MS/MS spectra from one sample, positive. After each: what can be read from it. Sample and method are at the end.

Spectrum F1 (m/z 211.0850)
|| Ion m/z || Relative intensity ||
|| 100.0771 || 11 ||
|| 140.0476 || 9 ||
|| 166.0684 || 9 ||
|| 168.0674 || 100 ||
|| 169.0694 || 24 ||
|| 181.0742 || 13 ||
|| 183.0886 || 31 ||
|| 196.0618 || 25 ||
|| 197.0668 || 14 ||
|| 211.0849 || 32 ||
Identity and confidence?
Tentative composition C13H11N2O+. This scan alone may not settle the call. Confidence 0.68. RT 0.9 min.
Chance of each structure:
- Pyocyanin, C[n+]1c2ccccc2nc2c([O-])cccc21 as [M+H]+: 15%
- 1-Methoxyphenazine, COc1cccc2nc3ccccc3nc12 as [M+H]+: 8%
- C[n+]1c2ccccc2nc2cc(O)ccc21 as [M]+: 8%
- not listed: 69%

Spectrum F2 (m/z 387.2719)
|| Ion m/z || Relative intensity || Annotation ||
|| 131.0041 || 13 ||  ||
|| 149.9704 || 8 ||  ||
|| 162.9983 || 8 ||  ||
|| 175.8061 || 9 ||  ||
|| 178.1188 || 31 ||  ||
|| 203.0531 || 9 || C7H8N4NaO2+ loss of C13H28 ||
|| 205.1311 || 100 || C10H18N2NaO+ loss of C10H18N2O ||
|| 206.1316 || 12 ||  ||
|| 214.9500 || 8 ||  ||
|| 294.9874 || 8 ||  ||
Annotation?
Composition C20H36N4NaO2+; not identified further. This scan alone may not settle the call. Confidence 0.95. RT 3.8 min.

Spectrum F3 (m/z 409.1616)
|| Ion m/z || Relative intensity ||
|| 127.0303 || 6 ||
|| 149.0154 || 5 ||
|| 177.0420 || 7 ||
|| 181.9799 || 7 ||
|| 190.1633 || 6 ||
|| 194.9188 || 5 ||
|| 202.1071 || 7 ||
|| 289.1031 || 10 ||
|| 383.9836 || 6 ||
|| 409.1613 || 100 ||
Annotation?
Tentative composition C22H26NaO6+. This scan alone may not settle the call. RT 5.6 min.

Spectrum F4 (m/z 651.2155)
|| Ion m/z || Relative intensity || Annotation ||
|| 101.0699 || 11 ||  ||
|| 225.1197 || 11 ||  ||
|| 250.8020 || 12 ||  ||
|| 337.1019 || 100 ||  ||
|| 338.1097 || 37 ||  ||
|| 357.0264 || 12 || C17H9O9+ ||
|| 413.2694 || 11 ||  ||
|| 461.1869 || 11 ||  ||
|| 537.1973 || 12 ||  ||
|| 649.3971 || 11 ||  ||
What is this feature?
Tentative composition C36H36NaO10+. This scan alone may not settle the call. Confidence 0.88. RT 6.4 min.

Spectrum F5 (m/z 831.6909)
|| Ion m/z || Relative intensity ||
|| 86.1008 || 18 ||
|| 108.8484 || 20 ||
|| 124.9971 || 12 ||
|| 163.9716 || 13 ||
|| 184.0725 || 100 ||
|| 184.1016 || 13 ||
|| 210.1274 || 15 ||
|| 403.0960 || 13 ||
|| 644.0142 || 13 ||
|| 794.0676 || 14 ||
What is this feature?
Tentative composition C47H96N2O7P+. This scan alone may not settle the call. RT 7.0 min.

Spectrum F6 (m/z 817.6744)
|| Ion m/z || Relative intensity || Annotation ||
|| 104.1102 || 13 ||  ||
|| 113.9106 || 9 ||  ||
|| 124.9971 || 10 || C4HN2O3+ ||
|| 145.8411 || 11 ||  ||
|| 161.0498 || 9 ||  ||
|| 184.0716 || 100 ||  ||
|| 185.9973 || 9 ||  ||
|| 367.2019 || 9 ||  ||
|| 572.9606 || 9 ||  ||
|| 815.7016 || 11 ||  ||
Annotation?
Tentative composition C46H94N2O7P+. This scan alone may not settle the call. Confidence 0.87. RT 7.3 min.

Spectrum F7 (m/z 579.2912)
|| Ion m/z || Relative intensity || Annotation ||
|| 129.0969 || 6 ||  ||
|| 130.9996 || 6 ||  ||
|| 133.0702 || 6 ||  ||
|| 287.1834 || 7 ||  ||
|| 289.0528 || 7 ||  ||
|| 301.1400 || 100 || C16H22NaO4+ ||
|| 302.1414 || 31 ||  ||
|| 303.1505 || 11 ||  ||
|| 310.1736 || 6 ||  ||
|| 349.1895 || 6 ||  ||
Best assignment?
Tentative composition C32H44NaO8+. This scan alone may not settle the call. Confidence 0.69. RT 7.3 min.

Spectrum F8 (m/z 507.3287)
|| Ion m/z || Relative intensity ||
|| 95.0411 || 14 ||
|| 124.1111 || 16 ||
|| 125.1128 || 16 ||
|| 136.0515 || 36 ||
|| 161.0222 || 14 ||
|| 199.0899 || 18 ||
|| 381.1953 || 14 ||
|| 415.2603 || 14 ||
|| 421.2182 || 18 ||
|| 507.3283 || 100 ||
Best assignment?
Tentative composition C27H48NaO7+. This ion alone may not settle the call. Some main peaks are unassigned, so the spectrum may be mixed. RT 7.4 min.

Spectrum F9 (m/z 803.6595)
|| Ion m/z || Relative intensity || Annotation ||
|| 121.1009 || 12 || C9H13+ ||
|| 125.0018 || 12 ||  ||
|| 157.1111 || 10 ||  ||
|| 164.9356 || 11 ||  ||
|| 184.0724 || 100 || C5H15NO4P+ ||
|| 355.1176 || 11 ||  ||
|| 374.8493 || 10 ||  ||
|| 456.0363 || 11 ||  ||
|| 544.3215 || 10 ||  ||
|| 681.3433 || 12 ||  ||
What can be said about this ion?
Tentatively the lipid SM 40:1;O3 (C45H91N2O7P, [M+H]+). This scan alone may not settle the call. Confidence 0.54. RT 7.5 min.

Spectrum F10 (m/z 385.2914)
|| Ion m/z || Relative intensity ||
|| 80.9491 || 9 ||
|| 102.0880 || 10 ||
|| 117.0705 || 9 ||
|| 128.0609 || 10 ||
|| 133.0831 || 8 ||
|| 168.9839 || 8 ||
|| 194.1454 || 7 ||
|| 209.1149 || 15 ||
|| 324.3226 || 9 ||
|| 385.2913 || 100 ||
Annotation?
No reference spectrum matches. No confident formula. Small ions: 117.0705 C9H9+. RT 7.7 min.

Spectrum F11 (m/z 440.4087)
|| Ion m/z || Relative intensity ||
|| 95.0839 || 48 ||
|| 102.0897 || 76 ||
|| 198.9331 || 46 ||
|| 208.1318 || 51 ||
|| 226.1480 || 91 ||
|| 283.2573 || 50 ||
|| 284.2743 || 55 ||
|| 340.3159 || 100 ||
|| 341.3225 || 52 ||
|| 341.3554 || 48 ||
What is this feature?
Tentative composition C27H54NO3+. This scan alone may not settle the call. Some main peaks are unassigned, so the spectrum may be mixed. RT 7.8 min.

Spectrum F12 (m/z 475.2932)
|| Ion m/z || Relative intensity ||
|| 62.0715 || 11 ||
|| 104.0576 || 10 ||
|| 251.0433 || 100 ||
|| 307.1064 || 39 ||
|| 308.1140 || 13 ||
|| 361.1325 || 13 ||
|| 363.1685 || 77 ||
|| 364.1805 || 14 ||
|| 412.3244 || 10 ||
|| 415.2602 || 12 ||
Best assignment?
Tentative composition C28H44O4P+. This scan alone may not settle the call. Some main peaks are unassigned, so the spectrum may be mixed. RT 8.2 min.

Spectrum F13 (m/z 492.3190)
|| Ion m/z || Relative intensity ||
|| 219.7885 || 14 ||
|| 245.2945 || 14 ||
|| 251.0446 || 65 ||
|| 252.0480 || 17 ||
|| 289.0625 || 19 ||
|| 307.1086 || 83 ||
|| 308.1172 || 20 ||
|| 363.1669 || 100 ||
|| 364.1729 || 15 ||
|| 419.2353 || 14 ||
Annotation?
Tentative composition C30H42N3O3+. This scan alone may not settle the call. RT 8.2 min.

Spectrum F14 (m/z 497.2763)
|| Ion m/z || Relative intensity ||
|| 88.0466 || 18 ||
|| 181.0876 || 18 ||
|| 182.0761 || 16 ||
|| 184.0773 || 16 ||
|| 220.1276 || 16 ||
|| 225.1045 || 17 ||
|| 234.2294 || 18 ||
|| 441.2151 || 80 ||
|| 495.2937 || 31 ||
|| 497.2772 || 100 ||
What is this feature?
Tentative composition C28H43NaO4P+. This ion alone may not settle the call. RT 8.2 min.

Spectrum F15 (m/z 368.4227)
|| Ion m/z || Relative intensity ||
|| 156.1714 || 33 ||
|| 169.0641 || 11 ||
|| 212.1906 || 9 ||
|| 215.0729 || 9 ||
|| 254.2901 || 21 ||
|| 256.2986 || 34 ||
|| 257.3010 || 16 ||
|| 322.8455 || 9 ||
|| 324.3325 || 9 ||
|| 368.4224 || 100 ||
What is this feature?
Tentative composition C25H54N+. This scan alone may not settle the call. RT 8.3 min.

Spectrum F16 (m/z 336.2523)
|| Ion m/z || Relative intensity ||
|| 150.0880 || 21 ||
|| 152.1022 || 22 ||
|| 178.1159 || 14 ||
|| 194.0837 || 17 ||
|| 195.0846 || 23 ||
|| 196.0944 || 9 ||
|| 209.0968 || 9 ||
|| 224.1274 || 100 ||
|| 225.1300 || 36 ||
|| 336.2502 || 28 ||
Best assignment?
Composition C20H34NO3+; not identified further. Some main peaks are unassigned, so the spectrum may be mixed. RT 8.3 min.

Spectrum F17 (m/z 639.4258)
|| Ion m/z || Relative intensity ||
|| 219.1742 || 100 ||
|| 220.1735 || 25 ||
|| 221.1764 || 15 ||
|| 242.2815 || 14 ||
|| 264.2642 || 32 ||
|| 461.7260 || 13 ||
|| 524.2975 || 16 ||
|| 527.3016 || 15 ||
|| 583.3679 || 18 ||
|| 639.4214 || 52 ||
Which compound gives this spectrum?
Tentative composition C39H59O7+. This ion alone may not settle the call. Some main peaks are unassigned, so the spectrum may be mixed. RT 8.5 min.

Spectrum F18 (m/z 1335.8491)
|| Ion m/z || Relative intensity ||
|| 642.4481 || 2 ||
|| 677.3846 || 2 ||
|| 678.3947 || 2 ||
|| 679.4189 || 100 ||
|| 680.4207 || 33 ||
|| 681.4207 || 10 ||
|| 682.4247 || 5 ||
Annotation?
Tentative composition C78H120NaO16+. This ion alone may not settle the call. Some main peaks are unassigned, so the spectrum may be mixed. RT 8.5 min.

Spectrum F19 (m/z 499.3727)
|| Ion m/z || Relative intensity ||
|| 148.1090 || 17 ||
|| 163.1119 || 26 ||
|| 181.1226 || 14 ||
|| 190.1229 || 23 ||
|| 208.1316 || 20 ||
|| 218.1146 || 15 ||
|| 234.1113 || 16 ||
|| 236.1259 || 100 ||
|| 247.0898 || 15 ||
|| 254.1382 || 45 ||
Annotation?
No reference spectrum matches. No confident formula. RT 8.7 min.

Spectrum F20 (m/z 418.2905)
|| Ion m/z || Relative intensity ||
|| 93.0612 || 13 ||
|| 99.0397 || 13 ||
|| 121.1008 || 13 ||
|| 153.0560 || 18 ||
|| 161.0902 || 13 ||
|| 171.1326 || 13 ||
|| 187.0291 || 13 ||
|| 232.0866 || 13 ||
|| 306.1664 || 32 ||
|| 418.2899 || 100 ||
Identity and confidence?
Tentative composition C23H41NNaO4+. This ion alone may not settle the call. RT 8.8 min.

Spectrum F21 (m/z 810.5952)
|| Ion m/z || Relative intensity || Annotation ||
|| 86.0973 || 12 || C5H12N+ ||
|| 184.0724 || 100 || C5H15NO4P+ ||
|| 185.0755 || 20 ||  ||
|| 205.0868 || 12 || C12H13O3+ ||
|| 220.9874 || 15 ||  ||
|| 243.2881 || 14 ||  ||
|| 271.1331 || 11 || C17H19O3+ ||
|| 277.2169 || 11 || C18H29O2+ ||
|| 625.5450 || 16 ||  ||
|| 750.5409 || 12 || C43H77NO7P+ loss of C3H8O ||
Identity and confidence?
Tentative composition C46H85NO8P+. Confidence 0.61. RT 8.9 min.

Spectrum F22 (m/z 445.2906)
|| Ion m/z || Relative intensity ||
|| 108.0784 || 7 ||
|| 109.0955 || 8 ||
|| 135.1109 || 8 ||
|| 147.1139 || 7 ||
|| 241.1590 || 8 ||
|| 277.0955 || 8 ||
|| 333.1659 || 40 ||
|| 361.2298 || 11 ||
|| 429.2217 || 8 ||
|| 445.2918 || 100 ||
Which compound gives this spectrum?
Tentative composition C25H42NaO5+. This ion alone may not settle the call. RT 8.9 min.

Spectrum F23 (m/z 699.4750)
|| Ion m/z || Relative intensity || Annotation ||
|| 117.0885 || 38 ||  ||
|| 157.0976 || 23 || C7H13N2O2+ ||
|| 175.1337 || 31 || C9H19O3+ ||
|| 186.1214 || 100 ||  ||
|| 197.1054 || 25 || C6H18N2O3P+ ||
|| 233.1745 || 25 || C12H25O4+ ||
|| 244.1670 || 32 ||  ||
|| 273.1844 || 40 || C18H25O2+ ||
|| 696.4189 || 21 ||  ||
|| 699.4832 || 23 ||  ||
Identity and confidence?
Tentative composition C37H68N2O8P+. This scan alone may not settle the call. Confidence 0.69. RT 9.1 min.

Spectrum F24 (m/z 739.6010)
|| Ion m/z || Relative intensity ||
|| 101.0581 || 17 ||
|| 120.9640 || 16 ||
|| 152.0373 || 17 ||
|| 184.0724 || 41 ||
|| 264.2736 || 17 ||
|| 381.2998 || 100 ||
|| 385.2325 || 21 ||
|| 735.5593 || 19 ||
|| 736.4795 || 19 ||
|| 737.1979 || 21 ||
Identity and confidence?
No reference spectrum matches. No confident formula. RT 9.2 min.

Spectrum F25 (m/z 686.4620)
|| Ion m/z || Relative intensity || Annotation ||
|| 149.0556 || 19 ||  ||
|| 205.1192 || 20 ||  ||
|| 219.1715 || 27 ||  ||
|| 279.1213 || 100 || C15H19O5+ ||
|| 280.1237 || 46 ||  ||
|| 335.1839 || 32 || C19H27O5+ ||
|| 337.1952 || 13 || C26H25+ ||
|| 445.1858 || 87 || C24H29O8+ ||
|| 446.1871 || 38 ||  ||
|| 501.2517 || 20 || C28H37O8+ loss of C12H27N ||
Identity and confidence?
C40H64NO8+; most likely C40H60O8 as [M+NH4]+. No structure assigned. Class: Benzene and substituted derivatives. This scan alone may not settle the call. Confidence 0.85. RT 9.3 min.

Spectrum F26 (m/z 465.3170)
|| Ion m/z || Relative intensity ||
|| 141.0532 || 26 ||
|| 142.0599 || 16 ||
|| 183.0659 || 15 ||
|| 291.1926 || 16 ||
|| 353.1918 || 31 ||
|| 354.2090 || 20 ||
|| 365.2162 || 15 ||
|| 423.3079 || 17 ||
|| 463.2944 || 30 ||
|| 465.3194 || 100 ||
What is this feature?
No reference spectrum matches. No confident formula. Precursor loses C2H2O to 423.3079. Small ions: 142.0599 C5H8N3O2+. RT 9.5 min.

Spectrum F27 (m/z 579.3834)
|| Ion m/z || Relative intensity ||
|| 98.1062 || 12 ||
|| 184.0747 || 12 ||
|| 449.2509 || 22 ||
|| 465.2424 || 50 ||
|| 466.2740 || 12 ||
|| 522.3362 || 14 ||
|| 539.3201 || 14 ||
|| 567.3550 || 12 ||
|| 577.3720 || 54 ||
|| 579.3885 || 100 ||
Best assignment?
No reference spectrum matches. No confident formula. RT 9.5 min.

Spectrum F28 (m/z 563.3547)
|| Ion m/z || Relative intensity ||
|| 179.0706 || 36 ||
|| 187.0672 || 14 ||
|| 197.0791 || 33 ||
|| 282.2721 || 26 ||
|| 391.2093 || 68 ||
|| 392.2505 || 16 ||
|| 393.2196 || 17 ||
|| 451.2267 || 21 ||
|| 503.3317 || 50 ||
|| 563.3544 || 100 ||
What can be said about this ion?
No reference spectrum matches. No confident formula. Precursor loses C2H4O2 to 503.3317. RT 9.5 min.

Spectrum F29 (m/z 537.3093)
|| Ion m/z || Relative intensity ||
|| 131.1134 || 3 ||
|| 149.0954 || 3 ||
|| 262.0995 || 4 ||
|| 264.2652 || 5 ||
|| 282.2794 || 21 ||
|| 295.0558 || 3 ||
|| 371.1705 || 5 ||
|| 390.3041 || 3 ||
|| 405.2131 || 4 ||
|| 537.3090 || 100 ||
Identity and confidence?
Tentative composition C31H47NaO4P+. This ion alone may not settle the call. RT 9.5 min.

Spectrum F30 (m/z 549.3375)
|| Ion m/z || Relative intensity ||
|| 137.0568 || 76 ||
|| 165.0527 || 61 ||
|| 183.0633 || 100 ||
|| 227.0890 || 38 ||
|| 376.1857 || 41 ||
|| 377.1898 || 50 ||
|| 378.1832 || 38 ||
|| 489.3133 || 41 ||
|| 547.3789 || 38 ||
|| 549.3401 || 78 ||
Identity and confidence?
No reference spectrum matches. No confident formula. Precursor loses C2H4O2 to 489.3133. RT 9.5 min.

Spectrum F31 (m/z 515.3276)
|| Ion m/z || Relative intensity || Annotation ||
|| 253.1026 || 20 || C20H13+ ||
|| 283.2556 || 19 ||  ||
|| 291.0782 || 38 || C15H16O4P+ ||
|| 292.0799 || 16 ||  ||
|| 347.1387 || 70 || C19H24O4P+ loss of C12H24 ||
|| 348.1408 || 18 ||  ||
|| 403.2006 || 100 || C23H32O4P+ loss of C8H16 ||
|| 404.2054 || 40 ||  ||
|| 459.2638 || 22 || C27H40O4P+ loss of C4H8 ||
|| 515.3212 || 15 ||  ||
What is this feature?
C31H48O4P+; most likely C31H47O4P as [M+H]+. No structure assigned. Confidence 0.84. RT 9.5 min.
Chance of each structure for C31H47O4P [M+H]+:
- CC(=O)CP(=O)(Oc1ccc(C(C)(C)C)cc1C(C)(C)C)Oc1ccc(C(C)(C)C)cc1C(C)(C)C (in silico): 6%
- CC(C)(C)c1cc2c(c(C(C)(C)C)c1)OP(=O)(O)Oc1c(cc(C(C)(C)C)cc1C(C)(C)C)CCC2: 6%
- not listed: 88%

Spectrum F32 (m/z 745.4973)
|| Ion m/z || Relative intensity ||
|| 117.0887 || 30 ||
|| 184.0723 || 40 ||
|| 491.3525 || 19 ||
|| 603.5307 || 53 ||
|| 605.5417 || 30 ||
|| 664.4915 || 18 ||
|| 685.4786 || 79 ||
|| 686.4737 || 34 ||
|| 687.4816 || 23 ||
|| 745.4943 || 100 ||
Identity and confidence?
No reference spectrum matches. No confident formula. Precursor loses C2H4O2 to 685.4786. RT 9.6 min.

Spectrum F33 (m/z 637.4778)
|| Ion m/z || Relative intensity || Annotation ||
|| 223.1415 || 68 ||  ||
|| 269.1483 || 76 || C13H21N2O4+ ||
|| 289.1898 || 76 || C17H25N2O2+ ||
|| 317.1825 || 86 ||  ||
|| 335.1934 || 81 ||  ||
|| 353.2050 || 89 || C18H29N2O5+ ||
|| 381.2762 || 82 || C21H37N2O4+ ||
|| 424.2798 || 58 ||  ||
|| 477.3160 || 100 ||  ||
|| 637.4783 || 61 || C36H65N2O7+ (precursor) ||
What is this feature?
Tentative composition C36H65N2O7+. This ion alone may not settle the call. Confidence 0.68. RT 9.7 min.

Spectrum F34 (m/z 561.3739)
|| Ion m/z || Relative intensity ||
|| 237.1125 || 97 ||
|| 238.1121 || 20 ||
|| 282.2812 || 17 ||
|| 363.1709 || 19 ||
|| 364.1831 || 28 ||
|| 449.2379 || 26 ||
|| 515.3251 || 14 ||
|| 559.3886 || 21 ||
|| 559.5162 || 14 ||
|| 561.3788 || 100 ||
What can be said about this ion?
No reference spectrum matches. Formula candidates: C28H53N2O9+ 0.08. RT 9.9 min.

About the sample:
Source given for the study: Homo sapiens
Acquired on: maXis
Preparation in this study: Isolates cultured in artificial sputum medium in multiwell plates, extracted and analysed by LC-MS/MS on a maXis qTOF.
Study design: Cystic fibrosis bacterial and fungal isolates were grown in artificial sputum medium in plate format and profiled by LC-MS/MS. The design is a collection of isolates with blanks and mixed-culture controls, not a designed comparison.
This injection: medium: artificial sputum medium; material: culture
Dataset: CF Strains ASM Media
Repository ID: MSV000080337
